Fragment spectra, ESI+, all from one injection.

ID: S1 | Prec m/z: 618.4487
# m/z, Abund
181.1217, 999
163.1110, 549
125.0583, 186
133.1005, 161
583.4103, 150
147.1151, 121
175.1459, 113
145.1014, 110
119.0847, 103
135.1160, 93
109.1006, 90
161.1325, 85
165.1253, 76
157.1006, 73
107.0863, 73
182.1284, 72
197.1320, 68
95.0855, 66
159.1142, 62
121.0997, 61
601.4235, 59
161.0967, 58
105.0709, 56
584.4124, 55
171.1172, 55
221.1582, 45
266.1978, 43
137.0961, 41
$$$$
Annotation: C40H60NO4+; most likely C40H56O4 as [M+NH4]+. No structure assigned. Observed at 13.3 min.
Peak assignments: 95.0855 C7H11+; 109.1006 C8H13+; 119.0847 C9H11+; 125.0583 C7H9O2+; 137.0961 C9H13O+; 145.1014 C11H13+; 157.1006 C12H13+; 163.1110 C11H15O+; 181.1217 C11H17O2+; 197.1320 C15H17+; 583.4103 C40H55O3+ (H2O + NH3 lost); 601.4235 C40H57O4+ (NH3 lost)

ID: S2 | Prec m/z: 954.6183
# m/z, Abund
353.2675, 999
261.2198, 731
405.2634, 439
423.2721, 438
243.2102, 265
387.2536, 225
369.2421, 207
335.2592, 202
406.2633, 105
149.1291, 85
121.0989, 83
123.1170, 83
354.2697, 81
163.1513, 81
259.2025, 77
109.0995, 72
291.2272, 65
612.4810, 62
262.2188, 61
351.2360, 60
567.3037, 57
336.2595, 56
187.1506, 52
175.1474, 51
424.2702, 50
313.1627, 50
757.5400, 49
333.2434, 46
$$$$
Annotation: Ion formula probably C48H94NO13P2+. Observed at 13.3 min.
Peak assignments: 243.2102 C18H27+; 261.2198 C18H29O+; 313.1627 C16H25O6+; 335.2592 C24H33N+•; 353.2675 C21H37O4+; 369.2421 C24H33O3+; 405.2634 C24H37O5+; 423.2721 C24H39O6+; 567.3037 C23H53O11P2+; 612.4810 C35H66NO7+

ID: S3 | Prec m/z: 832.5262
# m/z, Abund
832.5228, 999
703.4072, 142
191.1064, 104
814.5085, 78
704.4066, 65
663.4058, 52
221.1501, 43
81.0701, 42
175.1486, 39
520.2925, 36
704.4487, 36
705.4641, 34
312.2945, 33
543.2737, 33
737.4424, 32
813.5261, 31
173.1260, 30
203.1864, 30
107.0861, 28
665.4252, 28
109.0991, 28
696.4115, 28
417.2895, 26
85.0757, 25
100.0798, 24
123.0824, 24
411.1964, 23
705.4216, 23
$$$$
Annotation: Small ions: 85.0757 C4H9N2+, 81.0701 C6H9+. Observed at 13.3 min.

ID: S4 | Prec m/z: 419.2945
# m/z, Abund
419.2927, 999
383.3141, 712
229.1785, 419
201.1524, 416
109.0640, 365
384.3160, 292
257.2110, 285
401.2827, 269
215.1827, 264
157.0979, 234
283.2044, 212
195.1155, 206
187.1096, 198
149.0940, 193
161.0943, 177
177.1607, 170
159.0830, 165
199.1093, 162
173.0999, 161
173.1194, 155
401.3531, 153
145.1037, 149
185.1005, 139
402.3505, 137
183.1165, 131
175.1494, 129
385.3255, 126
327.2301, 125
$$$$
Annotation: Losses from the precursor: H2O to 401.2827. Observed at 13.3 min.

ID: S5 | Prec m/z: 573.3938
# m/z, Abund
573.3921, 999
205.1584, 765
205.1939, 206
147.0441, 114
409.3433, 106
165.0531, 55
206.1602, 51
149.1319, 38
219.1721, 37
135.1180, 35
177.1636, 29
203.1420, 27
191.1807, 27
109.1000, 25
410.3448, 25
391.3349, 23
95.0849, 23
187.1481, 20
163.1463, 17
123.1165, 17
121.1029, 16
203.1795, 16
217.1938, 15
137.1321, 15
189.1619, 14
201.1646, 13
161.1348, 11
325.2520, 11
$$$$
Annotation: Ion formula probably C38H53O4+. Observed at 13.4 min.
Peak assignments: 147.0441 C9H7O2+; 165.0531 C9H9O3+; 205.1584 C14H21O+; 205.1939 C15H25+; 409.3433 C29H45O+ (C9H8O3 lost); 573.3921 C38H53O4+ precursor

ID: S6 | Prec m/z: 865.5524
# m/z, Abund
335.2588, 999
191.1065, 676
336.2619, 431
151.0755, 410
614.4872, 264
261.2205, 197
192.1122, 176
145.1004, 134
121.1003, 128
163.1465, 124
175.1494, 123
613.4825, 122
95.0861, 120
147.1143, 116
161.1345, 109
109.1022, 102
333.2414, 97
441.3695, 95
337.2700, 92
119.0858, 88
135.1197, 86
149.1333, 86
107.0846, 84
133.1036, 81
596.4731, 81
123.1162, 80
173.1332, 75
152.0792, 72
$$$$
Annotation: Small ions: 151.0755 C9H11O2+, 145.1004 C11H13+, 119.0858 C9H11+, 107.0846 C8H11+. Observed at 13.2 min.

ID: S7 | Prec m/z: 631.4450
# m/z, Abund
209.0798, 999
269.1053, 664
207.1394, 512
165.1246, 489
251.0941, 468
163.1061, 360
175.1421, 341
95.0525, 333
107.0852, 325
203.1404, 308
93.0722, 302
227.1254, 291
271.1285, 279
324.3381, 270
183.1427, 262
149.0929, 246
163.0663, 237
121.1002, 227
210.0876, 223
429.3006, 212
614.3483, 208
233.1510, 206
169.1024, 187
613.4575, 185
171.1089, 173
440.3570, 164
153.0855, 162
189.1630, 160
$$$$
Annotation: Small ions: 107.0852 C8H11+. Observed at 13.4 min.

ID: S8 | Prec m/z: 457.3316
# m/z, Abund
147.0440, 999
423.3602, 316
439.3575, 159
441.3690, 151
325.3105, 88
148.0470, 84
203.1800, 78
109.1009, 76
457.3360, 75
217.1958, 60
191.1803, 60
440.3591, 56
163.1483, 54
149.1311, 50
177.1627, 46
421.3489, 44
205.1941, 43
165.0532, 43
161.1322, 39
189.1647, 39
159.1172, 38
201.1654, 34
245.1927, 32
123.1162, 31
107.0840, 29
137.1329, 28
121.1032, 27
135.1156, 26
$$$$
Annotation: Small ions: 163.1483 C12H19+, 109.1009 C8H13+. Observed at 13.2 min.

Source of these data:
Source given for the study: eudicotyledons
MS platform: Maxis II q-TOF
Preparation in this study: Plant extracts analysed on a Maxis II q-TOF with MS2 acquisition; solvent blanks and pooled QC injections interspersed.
Dataset: Various plant parts
Accession: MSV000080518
